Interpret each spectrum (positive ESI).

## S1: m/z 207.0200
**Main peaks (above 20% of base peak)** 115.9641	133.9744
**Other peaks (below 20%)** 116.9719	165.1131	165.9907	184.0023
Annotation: Likely inorganic or metal-containing ion. A better scan would help confirm this. It comes off at 9.5 min.

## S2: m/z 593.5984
**Main peaks (above 20% of base peak)** 309.3275 [C20H41N2+]	310.3093 [C20H40NO+]	327.3381 [C20H43N2O+]
**Other peaks (below 20%)** 53.9254	108.0567	465.7565
Annotation: [M+H]+ of C38H76N2O2; probably CCCCCCCCCCCCCCCCCC(=O)NCCNC(=O)CCCCCCCCCCCCCCCCC or a near isomer. It comes off at 9.5 min.
Ranked candidates for C38H76N2O2 [M+H]+: CCCCCCCCCCCCCCCCCC(=O)NCCNC(=O)CCCCCCCCCCCCCCCCC (0.74); not listed (0.26)

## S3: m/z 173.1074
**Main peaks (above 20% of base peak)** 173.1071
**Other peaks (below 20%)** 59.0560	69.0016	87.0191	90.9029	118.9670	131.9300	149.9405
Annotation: Likely inorganic or metal-containing ion. It comes off at 9.5 min.

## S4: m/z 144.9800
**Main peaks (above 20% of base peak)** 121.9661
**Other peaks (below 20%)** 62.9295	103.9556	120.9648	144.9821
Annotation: Likely inorganic or metal-containing ion. A better scan would help confirm this. It comes off at 9.6 min.

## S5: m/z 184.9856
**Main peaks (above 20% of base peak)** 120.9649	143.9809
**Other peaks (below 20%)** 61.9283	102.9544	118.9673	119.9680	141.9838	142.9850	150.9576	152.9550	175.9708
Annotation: Likely inorganic or metal-containing ion. It comes off at 9.6 min.

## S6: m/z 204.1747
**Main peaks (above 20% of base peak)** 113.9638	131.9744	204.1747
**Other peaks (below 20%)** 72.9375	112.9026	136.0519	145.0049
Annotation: Best ion formula, uncertain: C14H22N+. A better scan would help confirm this. Some main peaks are unassigned, so the spectrum may be mixed. It comes off at 9.6 min.

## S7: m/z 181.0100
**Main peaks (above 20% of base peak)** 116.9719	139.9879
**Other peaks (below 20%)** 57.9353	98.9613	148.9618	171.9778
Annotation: Likely inorganic or metal-containing ion. It comes off at 9.6 min.

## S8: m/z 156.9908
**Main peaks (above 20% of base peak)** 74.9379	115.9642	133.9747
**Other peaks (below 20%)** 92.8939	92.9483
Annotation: Likely inorganic or metal-containing ion. It comes off at 9.6 min.

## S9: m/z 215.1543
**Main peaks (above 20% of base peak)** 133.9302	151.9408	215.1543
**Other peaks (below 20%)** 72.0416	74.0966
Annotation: Best ion formula, uncertain: C14H19N2+. Another ion of the same compound would help confirm this. Some main peaks are unassigned, so the spectrum may be mixed. It comes off at 9.7 min.

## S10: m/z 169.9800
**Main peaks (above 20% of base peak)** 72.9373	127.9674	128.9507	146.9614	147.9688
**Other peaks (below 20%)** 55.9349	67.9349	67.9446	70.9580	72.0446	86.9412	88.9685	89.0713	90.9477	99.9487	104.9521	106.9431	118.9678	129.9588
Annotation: Likely inorganic or metal-containing ion. It comes off at 9.7 min.

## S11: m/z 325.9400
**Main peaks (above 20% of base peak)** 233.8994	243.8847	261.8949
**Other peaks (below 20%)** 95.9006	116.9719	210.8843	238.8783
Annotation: Likely inorganic or metal-containing ion. It comes off at 9.7 min.

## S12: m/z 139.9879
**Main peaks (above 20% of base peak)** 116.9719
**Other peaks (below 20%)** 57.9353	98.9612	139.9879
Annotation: Likely inorganic or metal-containing ion. It comes off at 9.7 min.

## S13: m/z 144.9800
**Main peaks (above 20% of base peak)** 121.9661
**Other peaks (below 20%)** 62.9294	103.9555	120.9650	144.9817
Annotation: Likely inorganic or metal-containing ion. A better scan would help confirm this. It comes off at 9.8 min.

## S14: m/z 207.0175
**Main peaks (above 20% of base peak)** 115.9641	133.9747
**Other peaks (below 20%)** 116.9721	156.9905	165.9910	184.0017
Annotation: Likely inorganic or metal-containing ion. It comes off at 9.8 min.

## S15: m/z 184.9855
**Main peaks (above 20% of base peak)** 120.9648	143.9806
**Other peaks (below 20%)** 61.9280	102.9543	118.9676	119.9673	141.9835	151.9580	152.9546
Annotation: Likely inorganic or metal-containing ion. It comes off at 9.9 min.

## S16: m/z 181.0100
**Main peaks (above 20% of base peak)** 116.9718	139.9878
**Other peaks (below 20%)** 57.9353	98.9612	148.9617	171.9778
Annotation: Likely inorganic or metal-containing ion. It comes off at 10.0 min.

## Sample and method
Instrument: Q Exactive
Method: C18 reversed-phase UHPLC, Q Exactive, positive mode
Run type: blank
Title: SEED - Rat Cecum
Accession: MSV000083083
